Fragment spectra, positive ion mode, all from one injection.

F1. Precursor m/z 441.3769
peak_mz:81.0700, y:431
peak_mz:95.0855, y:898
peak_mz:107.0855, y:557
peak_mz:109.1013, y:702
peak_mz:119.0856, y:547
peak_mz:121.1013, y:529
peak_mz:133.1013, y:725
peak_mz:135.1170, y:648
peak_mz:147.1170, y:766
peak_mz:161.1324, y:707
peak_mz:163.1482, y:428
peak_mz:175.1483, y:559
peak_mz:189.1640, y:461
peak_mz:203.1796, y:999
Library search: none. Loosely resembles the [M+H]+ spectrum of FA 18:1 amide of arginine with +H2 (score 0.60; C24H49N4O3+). Ranked ion formulas (unconfirmed): C24H49N4O3+ (score 0.55, explains 100%). The first would be C24H48N4O3 as [M+H]+. Assuming C24H49N4O3+: peaks explained: 203.1796 C15H23+, 189.1640 C14H21+, 175.1483 C13H19+, 163.1482 C12H19+, 161.1324 C12H17+, 147.1170 C11H15+, 135.1170 C10H15+, 133.1013 C10H13+, 121.1013 C9H13+, 119.0856 C9H11+, 109.1013 C8H13+, 107.0855 C8H11+, 95.0855 C7H11+, 81.0700 C6H9+. Elutes at 287 s.

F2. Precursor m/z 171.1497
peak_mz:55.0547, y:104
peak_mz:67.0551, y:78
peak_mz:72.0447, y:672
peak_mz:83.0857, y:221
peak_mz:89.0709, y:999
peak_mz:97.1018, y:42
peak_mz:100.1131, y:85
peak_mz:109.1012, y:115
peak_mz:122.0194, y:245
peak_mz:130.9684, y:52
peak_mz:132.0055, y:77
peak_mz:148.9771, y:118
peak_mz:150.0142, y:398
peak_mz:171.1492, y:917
Tentatively 3-Cyclohexyl-1,1-dimethylurea, CN(C)C(=O)NC1CCCCC1 (C9H18N2O, [M+H]+). Elutes at 278 s.
Chance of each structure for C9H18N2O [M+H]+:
3-Cyclohexyl-1,1-dimethylurea, CN(C)C(=O)NC1CCCCC1 0.62
other 0.38
Peak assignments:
55.0547 = C4H7+
67.0551 = C5H7+
72.0447 = C3H6NO+ (C6H13N lost)
83.0857 = C6H11+ (C3H8N2O lost)
89.0709 = C3H9N2O+ (C6H10 lost)
97.1018 = C7H13+ (C2H6N2O lost)
100.1131 = C6H14N+ (C3H5NO lost)
109.1012 = C8H13+ (CH6N2O lost)
171.1492 = C9H19N2O+ precursor

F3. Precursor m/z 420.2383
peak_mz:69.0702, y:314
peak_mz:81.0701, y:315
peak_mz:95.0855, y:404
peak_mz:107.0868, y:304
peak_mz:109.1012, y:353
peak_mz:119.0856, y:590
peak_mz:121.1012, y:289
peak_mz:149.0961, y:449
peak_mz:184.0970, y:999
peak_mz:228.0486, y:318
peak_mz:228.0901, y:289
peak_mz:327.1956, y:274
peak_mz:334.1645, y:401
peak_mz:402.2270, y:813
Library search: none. No confident formula. Neutral losses: H2O to 402.2270. Low-mass fragments fit 121.1012 C9H13+, 119.0856 C9H11+, 109.1012 C8H13+, 107.0868 C8H11+, 95.0855 C7H11+, 81.0701 C6H9+, 69.0702 C5H9+. Elutes at 295 s.

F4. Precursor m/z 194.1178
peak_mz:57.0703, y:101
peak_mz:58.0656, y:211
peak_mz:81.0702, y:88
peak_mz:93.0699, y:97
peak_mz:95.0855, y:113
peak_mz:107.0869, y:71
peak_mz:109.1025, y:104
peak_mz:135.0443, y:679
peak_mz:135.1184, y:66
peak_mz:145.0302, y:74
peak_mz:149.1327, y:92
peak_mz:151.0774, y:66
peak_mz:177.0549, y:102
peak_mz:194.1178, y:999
Ion C11H16NO2+, likely [M]+ of C11H16NO2; structure open. Elutes at 282 s.
Chance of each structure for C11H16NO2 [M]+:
(4-carboxyphenyl)methyl-trimethylazanium, C[N+](C)(C)Cc1ccc(C(=O)O)cc1 0.46
other 0.54
Peak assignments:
57.0703 = C4H9+
58.0656 = C3H8N+
81.0702 = C6H9+
93.0699 = C7H9+
95.0855 = C7H11+ (C4H5NO2 lost)
107.0869 = C8H11+ (C3H5NO2 lost)
109.1025 = C8H13+ (C3H3NO2 lost)
135.0443 = C8H7O2+ (C3H9N lost)
194.1178 = C11H16NO2+ precursor

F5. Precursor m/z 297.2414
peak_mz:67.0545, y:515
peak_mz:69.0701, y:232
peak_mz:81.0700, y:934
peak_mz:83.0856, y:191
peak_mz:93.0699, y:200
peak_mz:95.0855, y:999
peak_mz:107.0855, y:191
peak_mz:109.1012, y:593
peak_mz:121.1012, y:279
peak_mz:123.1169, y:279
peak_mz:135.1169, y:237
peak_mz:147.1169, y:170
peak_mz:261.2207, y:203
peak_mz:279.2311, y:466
Tentatively the lipid FA 18:1;O2 (C18H34O4, [M+H-H2O]+). Elutes at 282 s.
Peak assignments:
67.0545 = C5H7+
69.0701 = C5H9+
81.0700 = C6H9+
83.0856 = C6H11+
93.0699 = C7H9+
95.0855 = C7H11+
107.0855 = C8H11+
109.1012 = C8H13+
121.1012 = C9H13+
123.1169 = C9H15+
135.1169 = C10H15+
147.1169 = C11H15+
261.2207 = C18H29O+ (2 H2O lost)
279.2311 = C18H31O2+ (H2O lost)

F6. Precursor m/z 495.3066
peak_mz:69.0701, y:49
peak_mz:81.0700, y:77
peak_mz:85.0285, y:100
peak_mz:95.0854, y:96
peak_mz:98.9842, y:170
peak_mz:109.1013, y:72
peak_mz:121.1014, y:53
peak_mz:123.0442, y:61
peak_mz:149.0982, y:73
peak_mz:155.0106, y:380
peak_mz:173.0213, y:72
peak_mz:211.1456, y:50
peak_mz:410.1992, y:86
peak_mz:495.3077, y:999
Ion C29H44NaO5+, likely [M+Na]+ of C29H44O5; structure open. Another ion of the same compound would help confirm this. Elutes at 281 s.
Peak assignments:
69.0701 = C5H9+
81.0700 = C6H9+
85.0285 = C4H5O2+
95.0854 = C7H11+
109.1013 = C8H13+
121.1014 = C9H13+
123.0442 = C7H7O2+
173.0213 = C8H6NaO3+
495.3077 = C29H44NaO5+ precursor

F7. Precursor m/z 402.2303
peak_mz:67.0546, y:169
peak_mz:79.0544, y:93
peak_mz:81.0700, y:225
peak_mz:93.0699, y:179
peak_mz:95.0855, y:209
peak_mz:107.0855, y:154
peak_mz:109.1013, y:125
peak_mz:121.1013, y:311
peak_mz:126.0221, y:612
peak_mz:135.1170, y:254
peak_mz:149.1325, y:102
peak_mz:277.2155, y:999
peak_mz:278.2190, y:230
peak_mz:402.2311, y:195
Tentatively the lipid FA 18:3;O amide of taurine (C20H35NO5S, [M+H]+). Elutes at 287 s.
Peak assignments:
67.0546 = C5H7+
79.0544 = C6H7+
81.0700 = C6H9+
93.0699 = C7H9+
95.0855 = C7H11+
107.0855 = C8H11+
109.1013 = C8H13+
121.1013 = C9H13+
126.0221 = C2H8NO3S+
135.1170 = C10H15+
149.1325 = C11H17+
277.2155 = C18H29O2+
402.2311 = C20H36NO5S+ precursor

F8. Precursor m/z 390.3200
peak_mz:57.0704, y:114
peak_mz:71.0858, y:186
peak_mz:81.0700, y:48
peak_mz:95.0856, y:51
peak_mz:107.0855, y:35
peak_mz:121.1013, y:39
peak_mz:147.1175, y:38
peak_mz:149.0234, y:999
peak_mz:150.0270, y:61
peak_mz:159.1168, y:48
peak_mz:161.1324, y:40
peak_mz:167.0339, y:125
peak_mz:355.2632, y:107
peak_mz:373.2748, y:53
Composition C21H44NO5+; not identified further. A better scan would help confirm this. Elutes at 272 s.

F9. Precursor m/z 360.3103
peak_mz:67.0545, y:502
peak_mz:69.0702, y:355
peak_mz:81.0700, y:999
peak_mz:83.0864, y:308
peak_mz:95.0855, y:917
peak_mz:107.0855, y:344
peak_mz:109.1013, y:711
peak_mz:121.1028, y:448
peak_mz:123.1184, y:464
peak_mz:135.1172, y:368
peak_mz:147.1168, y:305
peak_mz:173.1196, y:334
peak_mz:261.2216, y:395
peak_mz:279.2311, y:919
Ion C20H42NO4+, likely [M+NH4]+ of C20H38O4; structure open. Elutes at 285 s.
Peak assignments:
67.0545 = C5H7+
69.0702 = C5H9+
81.0700 = C6H9+
83.0864 = C6H11+
95.0855 = C7H11+
107.0855 = C8H11+
109.1013 = C8H13+
135.1172 = C10H15+
147.1168 = C11H15+
261.2216 = C18H29O+ (C2H13NO3 lost)
279.2311 = C18H31O2+ (C2H11NO2 lost)

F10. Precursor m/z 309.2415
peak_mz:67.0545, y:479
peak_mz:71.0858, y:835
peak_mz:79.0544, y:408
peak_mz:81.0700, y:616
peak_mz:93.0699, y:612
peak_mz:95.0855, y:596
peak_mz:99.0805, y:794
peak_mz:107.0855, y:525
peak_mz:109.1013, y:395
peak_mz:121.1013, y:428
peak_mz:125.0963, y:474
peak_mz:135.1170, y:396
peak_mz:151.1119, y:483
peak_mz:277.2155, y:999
Tentatively the lipid FA 18:3;O methyl ester (C19H32O3, [M+H]+). Elutes at 273 s.
Peak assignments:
67.0545 = C5H7+
71.0858 = C5H11+
79.0544 = C6H7+
81.0700 = C6H9+
93.0699 = C7H9+
95.0855 = C7H11+
99.0805 = C6H11O+
107.0855 = C8H11+
109.1013 = C8H13+
121.1013 = C9H13+
125.0963 = C8H13O+
135.1170 = C10H15+
151.1119 = C10H15O+
277.2155 = C18H29O2+ (CH4O lost)

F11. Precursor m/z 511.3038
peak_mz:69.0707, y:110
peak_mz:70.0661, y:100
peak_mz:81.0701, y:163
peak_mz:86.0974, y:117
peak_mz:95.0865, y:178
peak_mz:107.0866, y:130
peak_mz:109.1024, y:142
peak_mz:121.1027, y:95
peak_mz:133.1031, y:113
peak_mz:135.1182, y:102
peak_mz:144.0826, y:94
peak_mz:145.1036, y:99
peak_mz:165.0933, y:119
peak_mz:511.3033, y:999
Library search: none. No confident formula. Low-mass fragments fit 135.1182 C10H15+, 109.1024 C8H13+, 107.0866 C8H11+, 95.0865 C7H11+, 86.0974 C5H12N+, 81.0701 C6H9+, 70.0661 C4H8N+, 69.0707 C5H9+. Possible markers: 86.0974 (leucine or isoleucine immonium), 70.0661 (proline immonium). Elutes at 274 s.

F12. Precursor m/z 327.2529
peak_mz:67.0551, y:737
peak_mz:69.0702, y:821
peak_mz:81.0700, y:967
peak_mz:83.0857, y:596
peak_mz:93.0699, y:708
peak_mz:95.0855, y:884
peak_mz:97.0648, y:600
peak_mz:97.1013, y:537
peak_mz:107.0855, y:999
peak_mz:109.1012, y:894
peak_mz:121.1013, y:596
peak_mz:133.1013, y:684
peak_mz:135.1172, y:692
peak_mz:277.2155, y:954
Ion C19H35O4+, likely [M+H]+ of C19H34O4; structure open. Elutes at 272 s.
Peak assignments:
67.0551 = C5H7+
69.0702 = C5H9+
81.0700 = C6H9+
83.0857 = C6H11+
93.0699 = C7H9+
95.0855 = C7H11+
97.0648 = C6H9O+
97.1013 = C7H13+
107.0855 = C8H11+
109.1012 = C8H13+
121.1013 = C9H13+
133.1013 = C10H13+
135.1172 = C10H15+
277.2155 = C18H29O2+ (CH6O2 lost)

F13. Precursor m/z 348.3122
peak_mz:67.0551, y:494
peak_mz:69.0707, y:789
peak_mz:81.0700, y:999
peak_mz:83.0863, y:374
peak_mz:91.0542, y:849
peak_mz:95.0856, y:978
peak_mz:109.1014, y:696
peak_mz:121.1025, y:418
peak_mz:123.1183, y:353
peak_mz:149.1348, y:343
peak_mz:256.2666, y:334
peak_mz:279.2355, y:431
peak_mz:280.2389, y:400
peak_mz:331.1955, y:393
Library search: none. Ranked ion formulas (unconfirmed): C19H42NO4+ (score 0.43, explains 70%). Low-mass fragments fit 123.1183 C9H15+, 121.1025 C9H13+, 109.1014 C8H13+, 95.0856 C7H11+, 91.0542 C7H7+, 83.0863 C6H11+, 81.0700 C6H9+, 69.0707 C5H9+, 67.0551 C5H7+. Possible markers: 91.0542 (benzyl or tropylium). Elutes at 284 s.

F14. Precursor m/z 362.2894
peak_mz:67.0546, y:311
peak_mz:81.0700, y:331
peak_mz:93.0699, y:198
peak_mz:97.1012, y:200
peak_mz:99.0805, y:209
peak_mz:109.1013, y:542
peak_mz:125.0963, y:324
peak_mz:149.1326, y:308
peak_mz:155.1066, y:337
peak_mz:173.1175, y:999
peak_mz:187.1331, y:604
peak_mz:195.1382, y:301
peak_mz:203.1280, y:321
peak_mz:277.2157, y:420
Ion C19H40NO5+, likely [M+NH4]+ of C19H36O5; structure open. Likely class: Fatty Acyls. Elutes at 270 s.
Peak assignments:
67.0546 = C5H7+
81.0700 = C6H9+
93.0699 = C7H9+
97.1012 = C7H13+
99.0805 = C6H11O+
109.1013 = C8H13+
125.0963 = C8H13O+
149.1326 = C11H17+
155.1066 = C9H15O2+
173.1175 = C9H17O3+
187.1331 = C10H19O3+
195.1382 = C12H19O2+
203.1280 = C10H19O4+
277.2157 = C18H29O2+ (CH11NO3 lost)

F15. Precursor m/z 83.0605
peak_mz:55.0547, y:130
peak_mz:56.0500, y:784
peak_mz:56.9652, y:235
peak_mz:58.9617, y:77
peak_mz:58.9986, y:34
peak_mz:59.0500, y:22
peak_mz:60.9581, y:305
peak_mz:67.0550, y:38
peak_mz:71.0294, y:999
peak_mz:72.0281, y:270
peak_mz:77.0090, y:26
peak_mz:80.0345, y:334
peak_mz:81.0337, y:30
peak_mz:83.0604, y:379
Composition C4H7N2+; not identified further. A better scan would help confirm this. Some main peaks are unassigned, so the spectrum may be mixed. Elutes at 288 s.

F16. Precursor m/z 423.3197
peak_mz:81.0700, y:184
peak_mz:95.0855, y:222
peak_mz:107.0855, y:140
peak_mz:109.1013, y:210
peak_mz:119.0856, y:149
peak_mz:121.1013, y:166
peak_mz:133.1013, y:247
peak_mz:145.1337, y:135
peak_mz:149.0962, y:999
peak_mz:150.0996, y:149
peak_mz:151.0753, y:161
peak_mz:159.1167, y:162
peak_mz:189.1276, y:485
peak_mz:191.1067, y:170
Ion formula probably C27H44NaO2+. Another ion of the same compound would help confirm this. Elutes at 293 s.
Peak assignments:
81.0700 = C6H9+
95.0855 = C7H11+
107.0855 = C8H11+
109.1013 = C8H13+
119.0856 = C9H11+
121.1013 = C9H13+
133.1013 = C10H13+
149.0962 = C10H13O+
151.0753 = C9H11O2+
159.1167 = C12H15+
189.1276 = C13H17O+
191.1067 = C12H15O2+

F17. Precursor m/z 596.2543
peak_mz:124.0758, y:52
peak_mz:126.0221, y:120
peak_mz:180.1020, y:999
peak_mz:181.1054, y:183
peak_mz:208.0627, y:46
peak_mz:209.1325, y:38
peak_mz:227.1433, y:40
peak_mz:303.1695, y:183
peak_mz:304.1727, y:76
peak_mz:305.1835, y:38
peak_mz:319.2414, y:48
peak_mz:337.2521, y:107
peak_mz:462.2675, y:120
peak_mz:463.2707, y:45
Ion formula probably C26H46NO10S2+. Elutes at 275 s.
Peak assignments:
124.0758 = C7H10NO+
126.0221 = C2H8NO3S+
180.1020 = C10H14NO2+
208.0627 = C7H14NO4S+
227.1433 = C16H19O+
319.2414 = C24H31+
337.2521 = C24H33O+

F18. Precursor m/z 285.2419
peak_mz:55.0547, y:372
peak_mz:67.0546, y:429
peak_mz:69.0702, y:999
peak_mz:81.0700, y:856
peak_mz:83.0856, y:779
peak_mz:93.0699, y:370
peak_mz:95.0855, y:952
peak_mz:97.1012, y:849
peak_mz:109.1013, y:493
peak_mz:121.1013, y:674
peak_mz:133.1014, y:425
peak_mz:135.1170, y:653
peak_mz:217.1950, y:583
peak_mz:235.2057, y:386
Composition C17H33O3+; not identified further. Likely class: Fatty Acyls. Elutes at 283 s.
Peak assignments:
55.0547 = C4H7+
67.0546 = C5H7+
69.0702 = C5H9+
81.0700 = C6H9+
83.0856 = C6H11+
93.0699 = C7H9+
95.0855 = C7H11+
97.1012 = C7H13+
109.1013 = C8H13+
121.1013 = C9H13+
133.1014 = C10H13+
135.1170 = C10H15+
217.1950 = C16H25+ (CH8O3 lost)
235.2057 = C16H27O+ (CH6O2 lost)

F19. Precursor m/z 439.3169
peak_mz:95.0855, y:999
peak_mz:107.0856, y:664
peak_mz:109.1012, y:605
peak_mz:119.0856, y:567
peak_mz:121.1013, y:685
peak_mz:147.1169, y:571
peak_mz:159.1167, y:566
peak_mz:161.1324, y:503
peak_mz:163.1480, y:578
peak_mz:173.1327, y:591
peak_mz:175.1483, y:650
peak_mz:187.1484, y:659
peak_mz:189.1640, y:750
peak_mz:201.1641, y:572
Ion formula probably C29H43O3+. Another ion of the same compound would help confirm this. Elutes at 289 s.
Peak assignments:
95.0855 = C7H11+
107.0856 = C8H11+
109.1012 = C8H13+
119.0856 = C9H11+
121.1013 = C9H13+
147.1169 = C11H15+
159.1167 = C12H15+
161.1324 = C12H17+
163.1480 = C12H19+
173.1327 = C13H17+
175.1483 = C13H19+
187.1484 = C14H19+
189.1640 = C14H21+
201.1641 = C15H21+

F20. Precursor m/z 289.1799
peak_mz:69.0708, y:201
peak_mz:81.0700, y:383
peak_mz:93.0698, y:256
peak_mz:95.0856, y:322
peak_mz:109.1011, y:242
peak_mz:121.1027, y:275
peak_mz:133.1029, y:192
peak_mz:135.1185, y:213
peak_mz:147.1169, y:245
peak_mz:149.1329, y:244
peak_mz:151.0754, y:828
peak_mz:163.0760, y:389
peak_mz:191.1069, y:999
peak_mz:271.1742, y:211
Ion C18H25O3+, likely [M+H]+ of C18H24O3; structure open. A better scan would help confirm this. Elutes at 283 s.
Peak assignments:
69.0708 = C5H9+
81.0700 = C6H9+
93.0698 = C7H9+
95.0856 = C7H11+
109.1011 = C8H13+
147.1169 = C11H15+
149.1329 = C11H17+
151.0754 = C9H11O2+
163.0760 = C10H11O2+
191.1069 = C12H15O2+ (C6H10O lost)

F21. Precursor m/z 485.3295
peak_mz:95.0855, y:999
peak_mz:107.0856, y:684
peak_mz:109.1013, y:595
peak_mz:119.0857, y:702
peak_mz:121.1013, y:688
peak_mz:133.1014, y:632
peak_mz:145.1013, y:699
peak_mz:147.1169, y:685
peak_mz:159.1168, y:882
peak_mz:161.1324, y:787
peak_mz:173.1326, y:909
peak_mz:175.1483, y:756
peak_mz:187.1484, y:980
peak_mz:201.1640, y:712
Ion C30H45O5+, likely [M+H]+ of C30H44O5; structure open. Likely class: Prenol lipids. Elutes at 269 s.
Peak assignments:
95.0855 = C7H11+
107.0856 = C8H11+
109.1013 = C8H13+
119.0857 = C9H11+
121.1013 = C9H13+
133.1014 = C10H13+
145.1013 = C11H13+
147.1169 = C11H15+
159.1168 = C12H15+
161.1324 = C12H17+
173.1326 = C13H17+
175.1483 = C13H19+
187.1484 = C14H19+
201.1640 = C15H21+

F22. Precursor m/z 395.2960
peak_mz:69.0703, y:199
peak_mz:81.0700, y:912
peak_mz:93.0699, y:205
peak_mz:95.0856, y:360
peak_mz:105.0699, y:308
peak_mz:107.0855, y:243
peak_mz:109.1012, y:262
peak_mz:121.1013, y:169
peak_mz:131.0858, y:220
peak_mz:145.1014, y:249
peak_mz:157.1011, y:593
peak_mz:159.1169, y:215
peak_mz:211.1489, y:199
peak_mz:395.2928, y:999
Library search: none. No confident formula. Low-mass fragments fit 159.1169 C12H15+, 157.1011 C12H13+, 145.1014 C11H13+, 131.0858 C10H11+, 121.1013 C9H13+, 109.1012 C8H13+, 107.0855 C8H11+, 105.0699 C8H9+, 95.0856 C7H11+, 93.0699 C7H9+, 81.0700 C6H9+, 69.0703 C5H9+. Elutes at 269 s.

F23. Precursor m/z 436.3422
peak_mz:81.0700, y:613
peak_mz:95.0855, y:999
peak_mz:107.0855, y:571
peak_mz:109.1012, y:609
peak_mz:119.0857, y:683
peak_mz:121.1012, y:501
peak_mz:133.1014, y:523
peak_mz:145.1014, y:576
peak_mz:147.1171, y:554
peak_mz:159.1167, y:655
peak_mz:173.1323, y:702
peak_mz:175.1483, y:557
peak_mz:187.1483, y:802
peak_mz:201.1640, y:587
Composition C26H46NO4+; not identified further. A better scan would help confirm this. Elutes at 290 s.
Peak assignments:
81.0700 = C6H9+
95.0855 = C7H11+
107.0855 = C8H11+
109.1012 = C8H13+
119.0857 = C9H11+
121.1012 = C9H13+
133.1014 = C10H13+
145.1014 = C11H13+
147.1171 = C11H15+
159.1167 = C12H15+
173.1323 = C13H17+
175.1483 = C13H19+
187.1483 = C14H19+
201.1640 = C15H21+

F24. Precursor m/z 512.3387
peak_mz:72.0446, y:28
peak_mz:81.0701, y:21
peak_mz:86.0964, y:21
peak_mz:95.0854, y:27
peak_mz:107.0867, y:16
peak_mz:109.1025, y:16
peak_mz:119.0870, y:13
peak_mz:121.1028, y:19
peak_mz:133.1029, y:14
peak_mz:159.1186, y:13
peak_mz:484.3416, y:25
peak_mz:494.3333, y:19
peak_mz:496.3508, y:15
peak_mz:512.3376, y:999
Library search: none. No confident formula. Low-mass fragments fit 109.1025 C8H13+, 107.0867 C8H11+, 95.0854 C7H11+, 86.0964 C5H12N+, 81.0701 C6H9+, 72.0446 C3H6NO+. Possible markers: 86.0964 (leucine or isoleucine immonium). Elutes at 277 s.

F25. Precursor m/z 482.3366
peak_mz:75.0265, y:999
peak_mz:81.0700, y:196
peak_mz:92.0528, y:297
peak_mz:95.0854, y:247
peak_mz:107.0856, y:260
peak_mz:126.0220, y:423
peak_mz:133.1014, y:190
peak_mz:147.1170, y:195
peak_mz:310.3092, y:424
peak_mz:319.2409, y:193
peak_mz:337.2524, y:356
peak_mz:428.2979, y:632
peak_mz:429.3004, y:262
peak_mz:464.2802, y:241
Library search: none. No confident formula. Low-mass fragments fit 147.1170 C11H15+, 133.1014 C10H13+, 107.0856 C8H11+, 95.0854 C7H11+, 81.0700 C6H9+. Elutes at 272 s.

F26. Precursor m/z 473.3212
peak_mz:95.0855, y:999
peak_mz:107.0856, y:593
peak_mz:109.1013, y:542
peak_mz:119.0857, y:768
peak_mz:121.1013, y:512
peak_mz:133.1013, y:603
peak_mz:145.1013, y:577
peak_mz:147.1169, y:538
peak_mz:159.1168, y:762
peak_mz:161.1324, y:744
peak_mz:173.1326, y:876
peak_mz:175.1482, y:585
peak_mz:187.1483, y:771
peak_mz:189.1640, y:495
Ion C29H45O5+, likely [M+H]+ of C29H44O5; structure open. A better scan would help confirm this. Elutes at 270 s.
Peak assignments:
95.0855 = C7H11+
107.0856 = C8H11+
109.1013 = C8H13+
119.0857 = C9H11+
121.1013 = C9H13+
133.1013 = C10H13+
145.1013 = C11H13+
147.1169 = C11H15+
159.1168 = C12H15+
161.1324 = C12H17+
173.1326 = C13H17+
175.1482 = C13H19+
187.1483 = C14H19+
189.1640 = C14H21+

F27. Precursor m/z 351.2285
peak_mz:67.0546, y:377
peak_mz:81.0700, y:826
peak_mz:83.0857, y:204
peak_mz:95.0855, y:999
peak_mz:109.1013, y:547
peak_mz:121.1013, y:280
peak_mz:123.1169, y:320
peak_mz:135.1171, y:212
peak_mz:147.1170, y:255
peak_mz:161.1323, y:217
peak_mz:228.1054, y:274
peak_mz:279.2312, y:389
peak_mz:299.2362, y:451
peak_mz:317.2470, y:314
Ion formula probably C24H31O2+. Possibly formed in the source. Elutes at 283 s.
Peak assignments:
67.0546 = C5H7+
81.0700 = C6H9+
83.0857 = C6H11+
95.0855 = C7H11+
109.1013 = C8H13+
121.1013 = C9H13+
123.1169 = C9H15+
135.1171 = C10H15+
147.1170 = C11H15+
161.1323 = C12H17+

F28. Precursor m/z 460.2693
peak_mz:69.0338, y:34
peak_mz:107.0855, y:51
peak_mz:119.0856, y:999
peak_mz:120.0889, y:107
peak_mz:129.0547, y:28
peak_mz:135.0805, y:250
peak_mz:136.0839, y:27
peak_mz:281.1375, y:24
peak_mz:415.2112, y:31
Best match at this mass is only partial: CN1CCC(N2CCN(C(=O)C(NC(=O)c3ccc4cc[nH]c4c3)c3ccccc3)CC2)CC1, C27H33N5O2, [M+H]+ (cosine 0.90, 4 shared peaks). No confident formula. Low-mass fragments fit 119.0856 C9H11+, 107.0855 C8H11+. Elutes at 294 s.

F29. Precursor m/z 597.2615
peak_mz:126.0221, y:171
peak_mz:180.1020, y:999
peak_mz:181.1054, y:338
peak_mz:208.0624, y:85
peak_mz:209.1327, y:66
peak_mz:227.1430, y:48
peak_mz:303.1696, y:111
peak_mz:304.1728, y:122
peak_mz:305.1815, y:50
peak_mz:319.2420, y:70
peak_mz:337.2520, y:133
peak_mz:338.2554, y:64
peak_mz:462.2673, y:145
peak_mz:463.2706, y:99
[M+H]+ of C26H45NO10S2; a weak lead is 3-Sulfocholyltaurine, CC(CCC(=O)NCCS(=O)(=O)O)C1CCC2C3C(O)CC4CC(OS(=O)(=O)O)CCC4(C)C3CC(O)C12C or something close to it. Likely class: Steroids and steroid derivatives. What was isolated is the M+1 isotope of that ion. Elutes at 274 s.

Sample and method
Species: Mus musculus
Mass spectrometer: Q-Exactive
Preparation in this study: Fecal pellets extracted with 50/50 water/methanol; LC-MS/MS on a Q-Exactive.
Cage: 4
Setting: On counter
Medium: high-fat diet
Genotype: LDLR knockout
Dose: 8 weeks
Time: collection 1
Material: feces
Latitude and longitude as deposited: 32.84 N, 117.26 W
Treatment: room air control
Extract: 50/50 water/methanol
Project: Mouse Fecal Metabolites
